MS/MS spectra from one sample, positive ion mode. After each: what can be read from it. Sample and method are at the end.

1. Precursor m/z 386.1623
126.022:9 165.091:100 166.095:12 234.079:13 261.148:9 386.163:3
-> [M+H]+ of C18H27NO6S; best candidate, uncertain: alpha-CEHC taurine, Cc1c(C)c2c(c(C)c1O)CCC(C)(CCC(=O)NCCS(=O)(=O)O)O2. It comes off at 3.0 min.
Possible structures for C18H27NO6S [M+H]+ (probability): 0.68 alpha-CEHC taurine, Cc1c(C)c2c(c(C)c1O)CCC(C)(CCC(=O)NCCS(=O)(=O)O)O2; 0.32 none of these
Annotated peaks: 126.022 = C2H8NO3S+; 165.091 = C10H13O2+; 234.079 = C9H16NO4S+ (C9H12O2 lost); 261.148 = C16H21O3+ (C2H7NO3S lost); 386.163 = C18H28NO6S+ precursor

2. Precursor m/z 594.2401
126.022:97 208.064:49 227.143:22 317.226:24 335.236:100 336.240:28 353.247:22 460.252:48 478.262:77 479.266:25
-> Likely formula C26H43NO10S2 ([M+H]+, ion C26H44NO10S2+). It comes off at 3.0 min.
Annotated peaks: 126.022 = C2H8NO3S+; 208.064 = C7H14NO4S+; 227.143 = C16H19O+; 317.226 = C24H29+; 335.236 = C24H31O+; 353.247 = C24H33O2+

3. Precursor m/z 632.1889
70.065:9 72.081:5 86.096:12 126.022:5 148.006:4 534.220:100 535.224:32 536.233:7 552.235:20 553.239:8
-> Losses from the precursor: SO3 to 552.235. Small ions: 86.096 C5H12N+, 70.065 C4H8N+. It comes off at 3.0 min.

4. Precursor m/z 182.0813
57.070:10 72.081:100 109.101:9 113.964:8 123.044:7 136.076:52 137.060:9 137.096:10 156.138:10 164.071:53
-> Composition C9H12NO3+; not identified further. It comes off at 3.0 min.

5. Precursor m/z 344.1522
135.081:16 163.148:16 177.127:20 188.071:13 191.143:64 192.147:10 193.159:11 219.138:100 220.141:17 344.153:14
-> Likely formula C16H25NO5S ([M+H]+, ion C16H26NO5S+). It comes off at 3.0 min.
Annotated peaks: 135.081 = C9H11O+; 163.148 = C12H19+ (C4H7NO5S lost); 177.127 = C12H17O+ (C4H9NO4S lost); 188.071 = C11H10NO2+ (C5H16O3S lost); 191.143 = C13H19O+ (C3H7NO4S lost); 193.159 = C13H21O+ (C3H5NO4S lost); 219.138 = C14H19O2+ (C2H7NO3S lost); 344.153 = C16H26NO5S+ precursor

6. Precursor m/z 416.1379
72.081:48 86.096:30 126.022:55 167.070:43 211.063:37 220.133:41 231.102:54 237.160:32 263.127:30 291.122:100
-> Likely formula C18H25NO8S ([M+H]+, ion C18H26NO8S+). It comes off at 3.0 min.
Possible structures for C18H25NO8S [M+H]+ (probability): 0.21 COC1=C(OC)C(=O)C(CC=C(C)CCC(=O)NCCS(=O)(=O)O)=C(C)C1=O (in silico); 0.79 none of these
Annotated peaks: 72.081 = C4H10N+; 86.096 = C5H12N+; 126.022 = C2H8NO3S+; 167.070 = C9H11O3+; 211.063 = C7H15O5S+; 220.133 = C13H18NO2+ (C5H8O6S lost); 231.102 = C14H15O3+ (C4H11NO5S lost); 263.127 = C15H19O4+ (C3H7NO4S lost); 291.122 = C16H19O5+ (C2H7NO3S lost)

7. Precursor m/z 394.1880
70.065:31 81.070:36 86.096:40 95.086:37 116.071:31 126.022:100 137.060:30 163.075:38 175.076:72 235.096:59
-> Ion formula probably C20H28NO7+. This scan alone may not settle the call. It comes off at 3.0 min.
Annotated peaks: 81.070 = C6H9+; 95.086 = C7H11+; 137.060 = C8H9O2+; 163.075 = C10H11O2+; 175.076 = C11H11O2+; 235.096 = C13H15O4+ (C7H13NO3 lost)

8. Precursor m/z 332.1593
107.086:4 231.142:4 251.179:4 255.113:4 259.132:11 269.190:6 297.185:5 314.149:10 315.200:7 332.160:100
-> Likely formula C17H21N3O4 ([M+H]+, ion C17H22N3O4+). This scan alone may not settle the call. It comes off at 3.0 min.
Possible structures for C17H18N2O4 [M+NH4]+ (probability): 0.15 DMCM, CCc1c(C(=O)OC)ncc2[nH]c3cc(OC)c(OC)cc3c12; 0.85 none of these
Annotated peaks: 107.086 = C8H11+; 255.113 = C15H15N2O2+ (C2H7NO2 lost); 259.132 = C16H19O3+ (CH3N3O lost); 314.149 = C17H20N3O3+ (H2O lost); 332.160 = C17H22N3O4+ precursor

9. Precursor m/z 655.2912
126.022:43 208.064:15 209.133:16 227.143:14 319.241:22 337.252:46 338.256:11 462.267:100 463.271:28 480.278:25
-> Likely formula C28H47NO11S2 ([M+NH4]+, ion C28H51N2O11S2+). Class: Steroids and steroid derivatives. It comes off at 3.1 min.
Annotated peaks: 126.022 = C2H8NO3S+; 208.064 = C7H14NO4S+; 227.143 = C16H19O+

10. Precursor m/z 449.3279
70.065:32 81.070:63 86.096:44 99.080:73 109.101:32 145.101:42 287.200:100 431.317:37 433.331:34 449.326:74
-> Losses from the precursor: H2O to 431.317. Small ions: 145.101 C11H13+, 109.101 C8H13+, 86.096 C5H12N+, 81.070 C6H9+, 70.065 C4H8N+. Possible markers: 86.096 (leucine or isoleucine immonium), 70.065 (proline immonium). It comes off at 3.1 min.

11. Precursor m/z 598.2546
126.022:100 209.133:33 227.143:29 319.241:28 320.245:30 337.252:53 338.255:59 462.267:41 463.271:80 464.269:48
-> Not annotated. It comes off at 3.1 min.

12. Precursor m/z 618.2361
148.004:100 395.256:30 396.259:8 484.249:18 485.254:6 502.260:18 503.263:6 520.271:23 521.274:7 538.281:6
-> Tentatively 3-Sulfocholyltaurine, CC(CCC(=O)NCCS(=O)(=O)O)C1CCC2C3C(O)CC4CC(OS(=O)(=O)O)CCC4(C)C3CC(O)C12C or a related isomer (C26H45NO10S2, [M+Na]+). Class: Steroids and steroid derivatives. It comes off at 3.1 min.
Possible structures for C26H45NO10S2 [M+Na]+ (probability): 0.14 3-Sulfocholyltaurine, CC(CCC(=O)NCCS(=O)(=O)O)C1CCC2C3C(O)CC4CC(OS(=O)(=O)O)CCC4(C)C3CC(O)C12C; 0.09 CC(CCC(=O)NCCS(=O)(=O)O)C1CCC2C3C(OS(=O)(=O)O)CC4CC(O)CCC4(C)C3CC(O)C12C; 0.07 CC(CCC(=O)NCCS(=O)(=O)O)C1CCC2C3C(OS(=O)(=O)O)C(O)C4CC(O)CCC4(C)C3CCC12C; 0.70 none of these
Annotated peaks: 520.271 = C26H43NNaO6S+ (H2O4S lost); 538.281 = C26H45NNaO7S+ (SO3 lost)

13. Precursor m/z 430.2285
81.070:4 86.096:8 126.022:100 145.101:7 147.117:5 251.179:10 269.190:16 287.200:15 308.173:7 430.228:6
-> Small ions: 145.101 C11H13+, 86.096 C5H12N+. It comes off at 3.1 min.

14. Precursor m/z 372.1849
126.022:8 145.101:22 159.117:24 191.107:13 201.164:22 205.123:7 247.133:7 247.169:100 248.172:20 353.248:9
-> Ion formula probably C18H30NO5S+. It comes off at 3.1 min.
Annotated peaks: 126.022 = C2H8NO3S+; 145.101 = C11H13+; 159.117 = C12H15+; 191.107 = C12H15O2+ (C6H15NO3S lost); 201.164 = C15H21+ (C3H9NO5S lost); 205.123 = C13H17O2+ (C5H13NO3S lost); 247.133 = C15H19O3+ (C3H11NO2S lost); 247.169 = C16H23O2+ (C2H7NO3S lost)

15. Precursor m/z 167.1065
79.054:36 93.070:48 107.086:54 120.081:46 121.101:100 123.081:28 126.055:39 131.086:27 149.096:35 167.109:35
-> Losses from the precursor: H2O to 149.096, 2 H2O to 131.086, CH2O2 to 121.101, C2H4O2 to 107.086. Small ions: 121.101 C9H13+, 120.081 C8H10N+, 107.086 C8H11+, 93.070 C7H9+, 79.054 C6H7+. Possible markers: 120.081 (phenylalanine immonium). It comes off at 3.1 min.

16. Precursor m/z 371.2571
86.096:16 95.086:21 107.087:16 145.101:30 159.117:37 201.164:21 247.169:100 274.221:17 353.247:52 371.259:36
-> Losses from the precursor: H2O to 353.247. Small ions: 159.117 C12H15+, 145.101 C11H13+, 107.087 C8H11+, 95.086 C7H11+, 86.096 C5H12N+. Possible markers: 86.096 (leucine or isoleucine immonium). It comes off at 3.1 min.

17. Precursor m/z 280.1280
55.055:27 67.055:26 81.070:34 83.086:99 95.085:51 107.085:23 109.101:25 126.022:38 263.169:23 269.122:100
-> Small ions: 109.101 C8H13+, 107.085 C8H11+, 95.085 C7H11+, 83.086 C6H11+, 81.070 C6H9+, 67.055 C5H7+, 55.055 C4H7+. It comes off at 3.1 min.

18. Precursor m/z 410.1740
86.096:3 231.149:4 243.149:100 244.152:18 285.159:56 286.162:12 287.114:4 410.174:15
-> Ion formula probably C19H28N3O5S+. It comes off at 3.1 min.
Annotated peaks: 231.149 = C14H19N2O+ (C5H9NO4S lost); 243.149 = C15H19N2O+ (C4H9NO4S lost); 285.159 = C17H21N2O2+ (C2H7NO3S lost); 410.174 = C19H28N3O5S+ precursor

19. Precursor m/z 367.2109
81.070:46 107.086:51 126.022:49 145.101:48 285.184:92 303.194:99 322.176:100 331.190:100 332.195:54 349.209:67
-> Losses from the precursor: 2 H2O to 331.190, CH2O2 + H2O to 303.194. Small ions: 145.101 C11H13+, 107.086 C8H11+, 81.070 C6H9+. It comes off at 3.1 min.

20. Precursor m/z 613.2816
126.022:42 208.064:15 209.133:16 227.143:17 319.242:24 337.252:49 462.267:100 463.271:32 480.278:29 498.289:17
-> Tentatively 3-Sulfocholyltaurine, CC(CCC(=O)NCCS(=O)(=O)O)C1CCC2C3C(O)CC4CC(OS(=O)(=O)O)CCC4(C)C3CC(O)C12C or a related isomer (C26H45NO10S2, [M+NH4]+). It comes off at 3.1 min.
Possible structures for C26H45NO10S2 [M+NH4]+ (probability): 0.28 3-Sulfocholyltaurine, CC(CCC(=O)NCCS(=O)(=O)O)C1CCC2C3C(O)CC4CC(OS(=O)(=O)O)CCC4(C)C3CC(O)C12C; 0.14 CC(CCC(=O)NCCS(=O)(=O)O)C1CCC2C3C(OS(=O)(=O)O)CC4CC(O)CCC4(C)C3CC(O)C12C; 0.03 CC(CCC(=O)NCCS(=O)(=O)O)C1CCC2C3C(O)CC4CC(O)CCC4(C)C3CC(OS(=O)(=O)O)C12C (in silico); 0.55 none of these
Annotated peaks: 126.022 = C2H8NO3S+; 208.064 = C7H14NO4S+; 227.143 = C16H19O+; 498.289 = C23H48NO6S2+ (C3HNO4 lost)

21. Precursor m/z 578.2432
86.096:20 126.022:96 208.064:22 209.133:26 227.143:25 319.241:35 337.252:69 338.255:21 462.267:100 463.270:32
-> Tentatively 3-Sulfocholyltaurine, CC(CCC(=O)NCCS(=O)(=O)O)C1CCC2C3C(O)CC4CC(OS(=O)(=O)O)CCC4(C)C3CC(O)C12C or a related isomer (C26H45NO10S2, [M+H-H2O]+). Class: Steroids and steroid derivatives. It comes off at 3.1 min.
Possible structures (probability): 0.20 3-Sulfocholyltaurine, CC(CCC(=O)NCCS(=O)(=O)O)C1CCC2C3C(O)CC4CC(OS(=O)(=O)O)CCC4(C)C3CC(O)C12C as [M+H-H2O]+; 0.07 CC(CCC(=O)NCCS(=O)(=O)O)C1CCC2C3C(OS(=O)(=O)O)CC4CC(O)CCC4(C)C3CC(O)C12C as [M+H-H2O]+; 0.06 CC(CCC(=O)NCCS(=O)(=O)O)C1CCC2C3C(O)C=C4CC(OS(=O)(=O)O)CCC4(C)C3CCC12C as [M+H]+; 0.67 none of these
Annotated peaks: 86.096 = C5H12N+; 126.022 = C2H8NO3S+; 208.064 = C7H14NO4S+; 209.133 = C16H17+; 227.143 = C16H19O+; 319.241 = C24H31+; 337.252 = C24H33O+

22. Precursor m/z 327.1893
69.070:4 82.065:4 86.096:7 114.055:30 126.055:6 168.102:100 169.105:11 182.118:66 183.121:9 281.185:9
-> Likely formula C16H26N2O5 ([M+H]+, ion C16H27N2O5+). It comes off at 3.2 min.
Annotated peaks: 86.096 = C5H12N+; 114.055 = C5H8NO2+; 126.055 = C6H8NO2+; 168.102 = C9H14NO2+ (C7H13NO3 lost); 182.118 = C10H16NO2+ (C6H11NO3 lost); 281.185 = C15H25N2O3+ (CH2O2 lost)

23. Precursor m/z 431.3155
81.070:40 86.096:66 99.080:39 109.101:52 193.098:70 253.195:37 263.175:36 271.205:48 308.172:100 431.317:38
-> Small ions: 109.101 C8H13+, 86.096 C5H12N+, 81.070 C6H9+. Possible markers: 86.096 (leucine or isoleucine immonium). It comes off at 3.2 min.

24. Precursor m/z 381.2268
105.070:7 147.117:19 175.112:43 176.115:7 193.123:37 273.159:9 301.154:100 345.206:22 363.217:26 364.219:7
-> Ion formula probably C21H33O6+. This ion alone may not settle the call. It comes off at 3.2 min.
Annotated peaks: 105.070 = C8H9+; 147.117 = C11H15+; 175.112 = C12H15O+; 193.123 = C12H17O2+ (C9H16O4 lost); 345.206 = C21H29O4+ (2 H2O lost); 363.217 = C21H31O5+ (H2O lost)

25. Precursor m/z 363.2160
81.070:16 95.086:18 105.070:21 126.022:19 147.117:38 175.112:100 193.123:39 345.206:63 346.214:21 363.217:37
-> Losses from the precursor: H2O to 345.206. Small ions: 147.117 C11H15+, 105.070 C8H9+, 95.086 C7H11+, 81.070 C6H9+. It comes off at 3.2 min.

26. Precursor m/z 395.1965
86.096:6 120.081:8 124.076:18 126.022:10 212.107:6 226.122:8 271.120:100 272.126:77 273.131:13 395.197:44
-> Ion formula probably C23H27N2O4+. It comes off at 3.2 min.
Annotated peaks: 86.096 = C5H12N+; 120.081 = C8H10N+; 124.076 = C7H10NO+; 212.107 = C14H14NO+ (C9H13NO3 lost); 226.122 = C15H16NO+ (C8H11NO3 lost); 271.120 = C16H17NO3+•; 272.126 = C16H18NO3+ (C7H9NO lost); 395.197 = C23H27N2O4+ precursor

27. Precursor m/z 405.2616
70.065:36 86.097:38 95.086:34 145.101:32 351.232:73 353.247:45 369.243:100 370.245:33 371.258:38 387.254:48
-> Losses from the precursor: H2O to 387.254, 2 H2O to 369.243, 3 H2O to 351.232. Small ions: 145.101 C11H13+, 95.086 C7H11+, 86.097 C5H12N+, 70.065 C4H8N+. Possible markers: 86.097 (leucine or isoleucine immonium), 70.065 (proline immonium). It comes off at 3.2 min.

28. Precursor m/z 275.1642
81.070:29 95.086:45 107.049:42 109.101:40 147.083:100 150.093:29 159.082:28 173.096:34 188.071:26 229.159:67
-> Losses from the precursor: CH2O2 to 229.159. Small ions: 109.101 C8H13+, 95.086 C7H11+, 81.070 C6H9+. It comes off at 3.2 min.

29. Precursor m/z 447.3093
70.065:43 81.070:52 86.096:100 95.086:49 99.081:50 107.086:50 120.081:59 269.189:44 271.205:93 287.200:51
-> Ranked ion formulas (unconfirmed): C22H43N2O7+ (91% of fragment height). Small ions: 120.081 C8H10N+, 107.086 C8H11+, 95.086 C7H11+, 86.096 C5H12N+, 81.070 C6H9+, 70.065 C4H8N+. Possible markers: 120.081 (phenylalanine immonium), 86.096 (leucine or isoleucine immonium), 70.065 (proline immonium). It comes off at 3.2 min.

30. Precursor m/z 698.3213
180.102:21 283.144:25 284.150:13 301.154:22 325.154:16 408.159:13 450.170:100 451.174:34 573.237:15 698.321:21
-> Likely formula C35H47N5O8S ([M+H]+, ion C35H48N5O8S+). It comes off at 3.2 min.
Annotated peaks: 180.102 = C10H14NO2+; 573.237 = C28H37N4O7S+ (C7H11NO lost); 698.321 = C35H48N5O8S+ precursor

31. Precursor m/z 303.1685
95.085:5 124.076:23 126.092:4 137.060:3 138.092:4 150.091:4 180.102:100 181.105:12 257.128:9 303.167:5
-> Likely formula C17H22N2O3 ([M+H]+, ion C17H23N2O3+). It comes off at 3.2 min.
Annotated peaks: 95.085 = C7H11+; 124.076 = C7H10NO+ (C10H13NO2 lost); 126.092 = C7H12NO+ (C10H11NO2 lost); 150.091 = C9H12NO+ (C8H11NO2 lost); 180.102 = C10H14NO2+ (C7H9NO lost); 257.128 = C15H17N2O2+ (C2H6O lost); 303.167 = C17H23N2O3+ precursor

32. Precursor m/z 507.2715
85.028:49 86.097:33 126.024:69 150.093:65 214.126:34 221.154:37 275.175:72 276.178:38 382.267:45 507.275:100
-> Likely formula C23H42N2O8S ([M+H]+, ion C23H43N2O8S+). This scan alone may not settle the call. It comes off at 3.2 min.
Annotated peaks: 85.028 = C4H5O2+; 86.097 = C5H12N+; 126.024 = C5H6N2S+•; 214.126 = C11H20NOS+; 221.154 = C14H21O2+; 275.175 = C16H23N2O2+; 276.178 = C17H26NS+; 507.275 = C23H43N2O8S+ precursor

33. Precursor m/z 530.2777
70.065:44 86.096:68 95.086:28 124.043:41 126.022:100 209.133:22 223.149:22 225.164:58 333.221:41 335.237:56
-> Ion formula probably C26H44NO8S+. This scan alone may not settle the call. It comes off at 3.2 min.
Annotated peaks: 95.086 = C7H11+; 209.133 = C16H17+; 223.149 = C17H19+; 225.164 = C17H21+; 333.221 = C24H29O+ (C2H15NO7S lost); 335.237 = C24H31O+ (C2H13NO7S lost)

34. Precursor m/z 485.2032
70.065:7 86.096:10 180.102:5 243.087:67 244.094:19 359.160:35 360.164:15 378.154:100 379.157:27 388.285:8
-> Small ions: 86.096 C5H12N+, 70.065 C4H8N+. It comes off at 3.2 min.

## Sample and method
Species: Mus musculus
MS platform: Q-Exactive
Study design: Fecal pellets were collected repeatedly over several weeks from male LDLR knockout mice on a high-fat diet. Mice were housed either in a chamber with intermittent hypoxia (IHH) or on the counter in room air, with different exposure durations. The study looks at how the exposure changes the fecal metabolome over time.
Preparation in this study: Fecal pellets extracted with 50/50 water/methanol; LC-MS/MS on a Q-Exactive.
This injection: time: collection 17; medium: high-fat diet; material: feces; dose: 8 weeks; extract: 50/50 water/methanol; setting: On counter; latitude and longitude as deposited: 32.84 N, 117.26 W; cage: 4; treatment: room air control; genotype: LDLR knockout
Data set: Mouse Fecal Metabolites
